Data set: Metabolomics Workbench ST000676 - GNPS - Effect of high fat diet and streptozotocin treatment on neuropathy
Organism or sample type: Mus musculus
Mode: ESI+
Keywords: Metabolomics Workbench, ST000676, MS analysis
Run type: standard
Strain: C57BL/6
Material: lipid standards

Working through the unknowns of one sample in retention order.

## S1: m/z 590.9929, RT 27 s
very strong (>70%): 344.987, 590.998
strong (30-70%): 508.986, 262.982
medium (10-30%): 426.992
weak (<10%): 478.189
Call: Likely inorganic or metal-containing ion. (p = 0.80)

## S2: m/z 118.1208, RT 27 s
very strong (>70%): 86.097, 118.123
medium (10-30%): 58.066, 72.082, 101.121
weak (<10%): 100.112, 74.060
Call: Low-mass fragments fit 100.112 C6H14N+.

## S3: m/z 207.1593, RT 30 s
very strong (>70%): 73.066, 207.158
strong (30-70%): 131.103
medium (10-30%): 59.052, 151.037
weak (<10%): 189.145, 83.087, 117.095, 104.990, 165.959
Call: Tentative composition C10H23O4+. The call may need more than this one scan.

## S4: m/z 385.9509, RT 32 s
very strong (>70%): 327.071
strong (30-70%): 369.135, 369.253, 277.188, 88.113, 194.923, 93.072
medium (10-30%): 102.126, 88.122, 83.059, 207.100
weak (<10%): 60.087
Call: Low-mass fragments fit 102.126 C6H16N+, 88.113 C5H14N+.

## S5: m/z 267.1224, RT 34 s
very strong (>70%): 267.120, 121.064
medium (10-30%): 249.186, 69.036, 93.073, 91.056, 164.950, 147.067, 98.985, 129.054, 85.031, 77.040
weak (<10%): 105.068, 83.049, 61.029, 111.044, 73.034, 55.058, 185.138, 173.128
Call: Tentative composition C14H19O5+. This scan alone may not settle the call.

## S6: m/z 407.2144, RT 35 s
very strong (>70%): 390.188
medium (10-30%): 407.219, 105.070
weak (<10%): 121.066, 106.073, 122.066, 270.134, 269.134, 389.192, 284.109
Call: Precursor loses NH3 to 390.188. Low-mass fragments fit 105.070 C8H9+. Ranked ion formulas (unconfirmed): C22H29F2N2O3+ (score 0.44, explains 73%).

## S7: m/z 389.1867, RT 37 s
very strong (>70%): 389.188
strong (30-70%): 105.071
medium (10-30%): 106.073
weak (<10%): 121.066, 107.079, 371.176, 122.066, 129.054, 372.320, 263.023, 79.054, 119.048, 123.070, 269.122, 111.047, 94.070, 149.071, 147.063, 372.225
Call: Tentative composition C22H27O6+. What was isolated is the M+2 isotope of that ion.

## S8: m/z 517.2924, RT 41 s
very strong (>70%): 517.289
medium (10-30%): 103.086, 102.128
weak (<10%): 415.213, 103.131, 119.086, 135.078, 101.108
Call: Low-mass fragments fit 119.086 C9H11+, 103.086 C4H11N2O+, 102.128 C6H16N+. Ranked ion formulas (unconfirmed): C28H41N2O7+ (score 0.09, explains 79%).

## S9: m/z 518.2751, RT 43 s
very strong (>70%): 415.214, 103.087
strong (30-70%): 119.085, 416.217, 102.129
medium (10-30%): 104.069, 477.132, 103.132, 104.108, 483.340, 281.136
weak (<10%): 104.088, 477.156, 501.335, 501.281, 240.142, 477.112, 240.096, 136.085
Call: Low-mass fragments fit 119.085 C9H11+, 104.108 C5H14NO+, 103.087 C4H11N2O+.

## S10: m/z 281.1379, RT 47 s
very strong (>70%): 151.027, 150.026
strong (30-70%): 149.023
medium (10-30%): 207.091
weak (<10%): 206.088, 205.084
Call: Tentative composition C15H21O5+. Much of the strong signal is not assigned to this ion.

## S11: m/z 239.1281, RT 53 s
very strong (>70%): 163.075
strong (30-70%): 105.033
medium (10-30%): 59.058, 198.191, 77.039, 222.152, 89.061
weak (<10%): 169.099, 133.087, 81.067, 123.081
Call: Likely formula C13H18O4 ([M+H]+, ion C13H19O4+). (p = 0.86).
Possible structures for C13H18O4 [M+H]+ (probability): 1-(2-hydroxypropoxy)propan-2-yl benzoate, CC(O)COCC(C)OC(=O)c1ccccc1 13%; not listed 87%
Annotated peaks: 77.039 C6H5+; 105.033 C7H5O+; 123.081 C8H11O+; 133.087 C6H13O3+; 163.075 C10H11O2+ (loss of C3H8O2)

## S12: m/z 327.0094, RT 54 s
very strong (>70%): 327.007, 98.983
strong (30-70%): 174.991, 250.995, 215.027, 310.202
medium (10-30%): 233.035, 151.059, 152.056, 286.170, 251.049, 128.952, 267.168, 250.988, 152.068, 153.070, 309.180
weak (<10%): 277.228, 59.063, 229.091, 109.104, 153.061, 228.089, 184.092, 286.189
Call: Tentative composition C9H19Cl3O4P+. The call may need more than this one scan.

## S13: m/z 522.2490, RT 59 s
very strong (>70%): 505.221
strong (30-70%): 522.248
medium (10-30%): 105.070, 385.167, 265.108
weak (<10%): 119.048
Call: Precursor loses NH3 to 505.221. Low-mass fragments fit 105.070 C8H9+. Ranked ion formulas (unconfirmed): C28H37NNaO7+ (score 0.26, explains 88%).

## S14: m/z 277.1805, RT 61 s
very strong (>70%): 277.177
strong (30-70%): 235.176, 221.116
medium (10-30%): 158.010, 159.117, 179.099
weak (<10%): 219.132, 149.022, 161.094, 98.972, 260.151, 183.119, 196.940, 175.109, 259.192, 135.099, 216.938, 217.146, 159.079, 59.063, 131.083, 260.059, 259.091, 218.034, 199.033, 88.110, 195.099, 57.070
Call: Precursor loses C4H8 to 221.116. Low-mass fragments fit 159.117 C12H15+, 57.070 C4H9+.

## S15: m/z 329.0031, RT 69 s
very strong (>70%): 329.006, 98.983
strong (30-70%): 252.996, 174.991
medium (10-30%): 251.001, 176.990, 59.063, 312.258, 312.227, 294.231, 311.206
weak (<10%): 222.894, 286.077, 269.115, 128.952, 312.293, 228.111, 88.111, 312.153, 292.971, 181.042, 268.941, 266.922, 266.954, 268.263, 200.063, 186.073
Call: Low-mass fragments fit 88.111 C5H14N+. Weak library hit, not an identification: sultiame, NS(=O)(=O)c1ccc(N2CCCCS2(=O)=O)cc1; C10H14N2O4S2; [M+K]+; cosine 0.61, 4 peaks.

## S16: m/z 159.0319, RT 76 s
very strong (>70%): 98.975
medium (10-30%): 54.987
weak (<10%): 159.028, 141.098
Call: Likely inorganic or metal-containing ion. (p = 0.80)

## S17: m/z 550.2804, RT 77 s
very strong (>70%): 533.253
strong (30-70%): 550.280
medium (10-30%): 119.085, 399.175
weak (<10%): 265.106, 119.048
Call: Tentative composition C32H40NO7+. (p = 0.58).
Annotated peaks: 119.048 C8H7O+; 119.085 C9H11+; 265.106 C14H17O5+; 533.253 C32H37O7+ (loss of NH3); 550.280 precursor

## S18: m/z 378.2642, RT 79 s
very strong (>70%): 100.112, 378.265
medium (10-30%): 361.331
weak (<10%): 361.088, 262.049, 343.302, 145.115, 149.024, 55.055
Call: Ranked ion formulas (unconfirmed): C22H36NO4+ (score 0.63, explains 41%). If C22H36NO4+: peaks explained: 149.024 C8H5O3+, 100.112 C6H14N+, 55.055 C4H7+.

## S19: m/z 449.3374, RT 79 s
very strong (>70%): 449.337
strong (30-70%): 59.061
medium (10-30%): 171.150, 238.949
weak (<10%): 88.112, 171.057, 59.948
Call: Low-mass fragments fit 171.150 C9H19N2O+, 88.112 C5H14N+, 59.061 C2H7N2+. Ranked ion formulas (unconfirmed): C26H45N2O4+ (score 0.44, explains 65%).
